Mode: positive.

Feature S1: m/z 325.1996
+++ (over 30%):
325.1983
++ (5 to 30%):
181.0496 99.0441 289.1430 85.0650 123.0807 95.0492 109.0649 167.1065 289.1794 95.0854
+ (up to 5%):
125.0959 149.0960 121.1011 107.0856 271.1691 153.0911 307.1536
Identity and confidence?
Losses from the precursor: 2 H2O to 289.1794, 3 H2O to 271.1691. Small ions: 153.0911 C9H13O2+, 149.0960 C10H13O+, 125.0959 C8H13O+, 123.0807 C8H11O+, 121.1011 C9H13+, 109.0649 C7H9O+, 107.0856 C8H11+, 99.0441 C5H7O2+, 95.0854 C7H11+, 95.0492 C6H7O+, 85.0650 C5H9O+. RT 3.0 min.

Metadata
Organism: Homo sapiens
MS platform: Q Exactive
Study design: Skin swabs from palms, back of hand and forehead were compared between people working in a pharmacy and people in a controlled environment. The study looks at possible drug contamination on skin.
Sample metadata: material: skin swab
Data set: Pharm vs Control Skin study
Tags: Skin, Metabolomics, Drugs
